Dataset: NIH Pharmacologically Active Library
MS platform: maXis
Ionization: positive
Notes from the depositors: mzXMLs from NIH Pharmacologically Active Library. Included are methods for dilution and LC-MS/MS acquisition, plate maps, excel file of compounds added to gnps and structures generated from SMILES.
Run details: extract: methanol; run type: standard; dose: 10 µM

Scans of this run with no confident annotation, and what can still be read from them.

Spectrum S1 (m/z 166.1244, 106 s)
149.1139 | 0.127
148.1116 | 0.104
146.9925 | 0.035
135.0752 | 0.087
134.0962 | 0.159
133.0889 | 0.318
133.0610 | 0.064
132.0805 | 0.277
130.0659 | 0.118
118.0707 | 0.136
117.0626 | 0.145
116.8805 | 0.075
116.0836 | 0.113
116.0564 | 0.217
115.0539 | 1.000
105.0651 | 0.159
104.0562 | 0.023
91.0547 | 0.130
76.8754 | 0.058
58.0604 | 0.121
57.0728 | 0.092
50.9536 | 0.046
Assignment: Composition C10H16NO+; not identified further. Much of the strong signal is not assigned to this ion.

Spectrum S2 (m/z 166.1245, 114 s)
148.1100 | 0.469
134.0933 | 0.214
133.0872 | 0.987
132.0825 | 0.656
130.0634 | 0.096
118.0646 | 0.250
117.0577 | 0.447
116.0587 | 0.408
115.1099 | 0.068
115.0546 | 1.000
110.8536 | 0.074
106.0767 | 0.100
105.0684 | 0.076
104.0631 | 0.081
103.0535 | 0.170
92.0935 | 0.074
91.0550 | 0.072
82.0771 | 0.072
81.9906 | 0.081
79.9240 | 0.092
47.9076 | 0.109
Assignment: Tentative composition C10H16NO+. A better scan would help confirm this. Much of the strong signal is not assigned to this ion.

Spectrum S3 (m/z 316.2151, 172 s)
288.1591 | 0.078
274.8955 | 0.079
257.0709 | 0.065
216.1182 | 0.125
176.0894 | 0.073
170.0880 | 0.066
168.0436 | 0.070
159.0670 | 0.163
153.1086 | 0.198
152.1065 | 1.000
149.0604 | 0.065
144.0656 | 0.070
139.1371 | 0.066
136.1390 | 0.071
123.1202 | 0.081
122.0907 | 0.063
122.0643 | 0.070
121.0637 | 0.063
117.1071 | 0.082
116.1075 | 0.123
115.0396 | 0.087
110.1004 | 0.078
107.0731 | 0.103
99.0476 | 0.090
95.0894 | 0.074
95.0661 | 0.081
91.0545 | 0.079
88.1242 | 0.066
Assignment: Tentative composition C16H30NO5+. A better scan would help confirm this. (p = 0.71).
Peaks: 176.0894 = C7H14NO4+ (C9H16O lost) | 152.1065 = C9H14NO+ (C7H16O4 lost) | 149.0604 = C9H9O2+ (C7H21NO3 lost) | 144.0656 = C6H10NO3+ (C10H20O2 lost) | 121.0637 = C8H9O+ (C8H21NO4 lost) | 116.1075 = C6H14NO+ | 115.0396 = C5H7O3+ | 91.0545 = C7H7+
Possible structures (probability): COC(=O)CCC(=O)OCCN1C(C)(C)CC(O)CC1(C)C as [M+H]+: 0.09 | CCC=CC[N+](C)(CCOC)CCOC(=O)CCC(=O)OC as [M]+: 0.04 | something else: 0.87

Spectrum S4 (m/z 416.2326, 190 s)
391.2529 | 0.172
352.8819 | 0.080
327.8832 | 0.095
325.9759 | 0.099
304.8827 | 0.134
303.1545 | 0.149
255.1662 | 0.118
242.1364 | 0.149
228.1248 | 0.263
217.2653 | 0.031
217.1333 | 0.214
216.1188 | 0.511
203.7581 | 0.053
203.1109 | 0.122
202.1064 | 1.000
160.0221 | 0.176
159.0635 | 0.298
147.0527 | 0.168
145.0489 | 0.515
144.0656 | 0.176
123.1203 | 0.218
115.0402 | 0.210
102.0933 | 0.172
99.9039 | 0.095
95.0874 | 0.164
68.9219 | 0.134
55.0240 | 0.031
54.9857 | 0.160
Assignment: Likely formula C20H33NO8 ([M+H]+, ion C20H34NO8+). A better scan would help confirm this. (p = 0.87).
Peaks: 242.1364 = C12H20NO4+ (C8H14O4 lost) | 228.1248 = C11H18NO4+ (C9H16O4 lost) | 202.1064 = C9H16NO4+ | 160.0221 = C5H6NO5+ | 159.0635 = C7H11O4+ | 145.0489 = C6H9O4+ | 144.0656 = C6H10NO3+ | 115.0402 = C5H7O3+
Possible structures for C20H33NO8 [M+H]+ (probability): COC(=O)CCC(=O)OCCN1C(C)(C)CC(OC(=O)CCC(=O)O)CC1(C)C (in silico): 0.14 | something else: 0.86

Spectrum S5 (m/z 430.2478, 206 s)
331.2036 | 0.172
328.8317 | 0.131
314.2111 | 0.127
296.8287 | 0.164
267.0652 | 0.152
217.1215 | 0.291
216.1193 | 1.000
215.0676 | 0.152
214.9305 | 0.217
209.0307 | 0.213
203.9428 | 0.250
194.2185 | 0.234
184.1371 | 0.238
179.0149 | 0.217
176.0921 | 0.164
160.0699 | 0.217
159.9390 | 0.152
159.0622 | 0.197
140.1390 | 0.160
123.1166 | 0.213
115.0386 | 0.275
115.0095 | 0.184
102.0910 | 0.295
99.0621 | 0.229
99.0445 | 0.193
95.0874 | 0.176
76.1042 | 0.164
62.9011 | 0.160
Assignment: Composition C21H36NO8+; not identified further. A better scan would help confirm this. Much of the strong signal is not assigned to this ion.

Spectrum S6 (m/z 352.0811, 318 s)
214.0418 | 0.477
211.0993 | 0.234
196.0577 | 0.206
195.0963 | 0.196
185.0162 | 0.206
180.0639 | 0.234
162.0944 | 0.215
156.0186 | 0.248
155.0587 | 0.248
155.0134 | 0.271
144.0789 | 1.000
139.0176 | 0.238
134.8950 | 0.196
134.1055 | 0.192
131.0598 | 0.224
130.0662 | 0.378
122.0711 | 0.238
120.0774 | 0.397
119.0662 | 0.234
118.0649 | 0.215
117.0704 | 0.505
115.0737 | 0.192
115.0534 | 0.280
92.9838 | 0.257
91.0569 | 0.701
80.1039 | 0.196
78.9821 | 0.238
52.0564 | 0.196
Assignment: [M+H]+ of C17H18ClNO3S; a weak lead is TPCK, Cc1ccc(S(=O)(=O)NC(Cc2ccccc2)C(=O)CCl)cc1 or something close to it. (p = 0.56).
Peaks: 214.0418 = C13H9ClN+ (C4H10O3S lost) | 180.0639 = C9H10NO3+ (C8H9ClS lost) | 144.0789 = C10H10N+ | 122.0711 = C5H13ClN+ | 118.0649 = C8H8N+ | 117.0704 = C9H9+ | 115.0737 = C6H11O2+ | 115.0534 = C9H7+ | 91.0569 = C4H11S+
Possible structures for C17H18ClNO3S [M+H]+ (probability): TPCK, Cc1ccc(S(=O)(=O)NC(Cc2ccccc2)C(=O)CCl)cc1: 0.35 | something else: 0.65

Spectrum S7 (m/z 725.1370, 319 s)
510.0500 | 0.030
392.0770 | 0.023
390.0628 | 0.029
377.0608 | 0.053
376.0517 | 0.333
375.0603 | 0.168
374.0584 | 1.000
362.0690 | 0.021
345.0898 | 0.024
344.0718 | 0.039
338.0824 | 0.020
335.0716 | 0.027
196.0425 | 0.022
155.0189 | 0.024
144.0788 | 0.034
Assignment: Likely TPCK, Cc1ccc(S(=O)(=O)NC(Cc2ccccc2)C(=O)CCl)cc1 or a close isomer (C17H18ClNO3S, [2M+Na]+). This ion alone may not settle the call. (p = 0.71)

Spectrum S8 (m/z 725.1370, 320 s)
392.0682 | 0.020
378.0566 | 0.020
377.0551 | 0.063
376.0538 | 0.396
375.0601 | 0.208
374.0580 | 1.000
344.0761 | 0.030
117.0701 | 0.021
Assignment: [2M+Na]+ of C17H18ClNO3S; a weak lead is TPCK, Cc1ccc(S(=O)(=O)NC(Cc2ccccc2)C(=O)CCl)cc1 or something close to it. This ion alone may not settle the call. (p = 0.64)

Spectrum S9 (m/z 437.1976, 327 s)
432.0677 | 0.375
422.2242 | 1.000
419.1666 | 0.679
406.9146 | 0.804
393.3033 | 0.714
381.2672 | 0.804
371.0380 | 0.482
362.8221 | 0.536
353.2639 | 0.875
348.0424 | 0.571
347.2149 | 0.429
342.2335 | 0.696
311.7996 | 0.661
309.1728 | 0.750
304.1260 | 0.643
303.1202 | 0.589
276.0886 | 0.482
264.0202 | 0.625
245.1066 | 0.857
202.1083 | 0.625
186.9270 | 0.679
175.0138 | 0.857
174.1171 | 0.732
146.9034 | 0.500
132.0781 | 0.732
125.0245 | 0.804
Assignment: Tentative composition C24H30NaO6+. This ion alone may not settle the call. Much of the strong signal is not assigned to this ion.

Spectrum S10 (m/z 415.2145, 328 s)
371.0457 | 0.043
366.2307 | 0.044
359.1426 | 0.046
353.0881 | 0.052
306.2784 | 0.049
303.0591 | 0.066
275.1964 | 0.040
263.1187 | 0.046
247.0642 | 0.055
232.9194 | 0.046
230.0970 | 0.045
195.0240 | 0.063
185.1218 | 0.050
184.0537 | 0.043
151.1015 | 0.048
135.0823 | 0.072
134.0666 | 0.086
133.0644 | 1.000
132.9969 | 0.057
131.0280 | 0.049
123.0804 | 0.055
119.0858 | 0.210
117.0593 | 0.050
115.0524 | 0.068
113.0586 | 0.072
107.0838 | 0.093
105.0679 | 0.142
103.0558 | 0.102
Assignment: Tentative composition C22H32NaO6+. A better scan would help confirm this. (p = 0.73).
Peaks: 359.1426 = C18H24NaO6+ (C4H8 lost) | 133.0644 = C9H9O+ | 123.0804 = C8H11O+ | 119.0858 = C9H11+ | 103.0558 = C8H7+
Possible structures for C22H32O6 [M+Na]+ (probability): CC(=O)OCC(=CC(=O)O)CCC1C(C=O)=CC(O)C2C(C)(C)CCCC12C: 0.21 | something else: 0.79

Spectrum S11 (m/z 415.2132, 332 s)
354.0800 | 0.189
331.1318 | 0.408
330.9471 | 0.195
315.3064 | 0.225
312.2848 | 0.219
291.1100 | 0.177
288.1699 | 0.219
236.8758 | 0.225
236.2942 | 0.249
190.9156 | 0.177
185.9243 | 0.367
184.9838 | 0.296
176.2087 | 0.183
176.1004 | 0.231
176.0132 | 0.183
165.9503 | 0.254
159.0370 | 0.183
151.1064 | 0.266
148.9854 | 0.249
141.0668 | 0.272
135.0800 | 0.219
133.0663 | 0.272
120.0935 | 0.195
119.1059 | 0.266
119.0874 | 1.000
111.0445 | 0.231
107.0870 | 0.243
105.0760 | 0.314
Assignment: Tentative composition C24H31O6+. A better scan would help confirm this. Much of the strong signal is not assigned to this ion.

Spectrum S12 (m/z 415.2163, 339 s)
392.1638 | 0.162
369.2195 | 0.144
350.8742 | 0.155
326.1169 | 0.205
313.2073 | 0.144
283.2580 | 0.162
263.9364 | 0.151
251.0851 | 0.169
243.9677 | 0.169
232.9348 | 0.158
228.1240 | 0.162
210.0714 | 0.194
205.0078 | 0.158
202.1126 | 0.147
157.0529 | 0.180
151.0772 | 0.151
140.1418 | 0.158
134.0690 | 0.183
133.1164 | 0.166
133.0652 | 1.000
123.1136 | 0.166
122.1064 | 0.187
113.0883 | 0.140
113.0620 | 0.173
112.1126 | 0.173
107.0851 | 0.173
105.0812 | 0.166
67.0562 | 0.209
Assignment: Tentative composition C24H31O6+. A better scan would help confirm this. Much of the strong signal is not assigned to this ion.

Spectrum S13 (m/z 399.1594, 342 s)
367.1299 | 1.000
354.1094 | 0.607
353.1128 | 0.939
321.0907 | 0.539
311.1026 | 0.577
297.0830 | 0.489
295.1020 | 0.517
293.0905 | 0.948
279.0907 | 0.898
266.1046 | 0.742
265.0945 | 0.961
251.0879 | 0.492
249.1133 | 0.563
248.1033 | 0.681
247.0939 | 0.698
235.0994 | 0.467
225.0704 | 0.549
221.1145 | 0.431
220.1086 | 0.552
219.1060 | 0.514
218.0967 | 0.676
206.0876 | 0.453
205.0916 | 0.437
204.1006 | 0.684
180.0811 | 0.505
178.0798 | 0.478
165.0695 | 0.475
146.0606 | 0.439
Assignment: Tentative composition C21H23N2O6+. (p = 0.58).
Peaks: 367.1299 = C20H19N2O5+ (CH4O lost) | 353.1128 = C19H17N2O5+ (C2H6O lost) | 311.1026 = C17H15N2O4+ (C4H8O2 lost) | 297.0830 = C16H13N2O4+ (C5H10O2 lost) | 293.0905 = C17H13N2O3+ (C4H10O3 lost) | 279.0907 = C20H11N2+ (CH12O6 lost) | 265.0945 = C16H13N2O2+ (C5H10O4 lost) | 251.0879 = C13H15O5+ (C8H8N2O lost) | 249.1133 = C14H17O4+ (C7H6N2O2 lost) | 218.0967 = C16H12N+ (C5H11NO6 lost) | 204.1006 = C12H14NO2+ (C9H9NO4 lost) | 180.0811 = C13H10N+ | 165.0695 = C13H9+ | 146.0606 = C9H8NO+
Possible structures for C21H22N2O6 [M+H]+ (probability): C#CCN1C(C)=C(C(=O)OC)C(c2cccc([N+](=O)[O-])c2)C(C(=O)OCC)=C1C: 0.38 | something else: 0.62

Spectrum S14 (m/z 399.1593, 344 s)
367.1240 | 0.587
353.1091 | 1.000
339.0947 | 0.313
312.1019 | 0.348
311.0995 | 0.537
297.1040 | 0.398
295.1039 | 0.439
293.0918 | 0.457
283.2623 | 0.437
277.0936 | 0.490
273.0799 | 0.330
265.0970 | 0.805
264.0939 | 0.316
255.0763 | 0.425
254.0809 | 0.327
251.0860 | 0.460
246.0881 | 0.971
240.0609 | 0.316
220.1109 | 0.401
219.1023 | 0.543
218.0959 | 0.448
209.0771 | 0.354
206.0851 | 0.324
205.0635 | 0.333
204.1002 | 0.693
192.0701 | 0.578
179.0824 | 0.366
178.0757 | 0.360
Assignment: Tentative composition C21H23N2O6+. (p = 0.58).
Peaks: 367.1240 = C20H19N2O5+ (CH4O lost) | 353.1091 = C19H17N2O5+ (C2H6O lost) | 339.0947 = C18H15N2O5+ (C3H8O lost) | 311.0995 = C17H15N2O4+ (C4H8O2 lost) | 293.0918 = C17H13N2O3+ (C4H10O3 lost) | 265.0970 = C16H13N2O2+ (C5H10O4 lost) | 255.0763 = C14H11N2O3+ (C7H12O3 lost) | 254.0809 = C15H12NO3+ (C6H11NO3 lost) | 251.0860 = C20H11+ (CH12N2O6 lost) | 220.1109 = C16H14N+ (C5H9NO6 lost) | 219.1023 = C13H15O3+ (C8H8N2O3 lost) | 218.0959 = C16H12N+ (C5H11NO6 lost) | 209.0771 = C6H13N2O6+ (C15H10 lost) | 205.0635 = C15H9O+ (C6H14N2O5 lost) | 204.1002 = C12H14NO2+ (C9H9NO4 lost) | 179.0824 = C9H11N2O2+
Possible structures for C21H22N2O6 [M+H]+ (probability): C#CCN1C(C)=C(C(=O)OC)C(c2cccc([N+](=O)[O-])c2)C(C(=O)OCC)=C1C: 0.31 | something else: 0.69

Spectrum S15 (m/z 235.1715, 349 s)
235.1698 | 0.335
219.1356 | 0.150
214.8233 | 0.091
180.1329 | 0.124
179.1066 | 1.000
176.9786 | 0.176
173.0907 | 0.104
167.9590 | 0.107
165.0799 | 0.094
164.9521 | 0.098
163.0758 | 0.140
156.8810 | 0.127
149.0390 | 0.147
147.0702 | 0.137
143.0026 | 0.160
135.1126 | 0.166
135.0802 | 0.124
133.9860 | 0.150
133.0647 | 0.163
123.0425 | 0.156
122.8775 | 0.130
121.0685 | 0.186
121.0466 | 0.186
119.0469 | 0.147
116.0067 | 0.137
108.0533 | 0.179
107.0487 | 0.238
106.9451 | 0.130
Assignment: Tentative composition C15H23O2+.
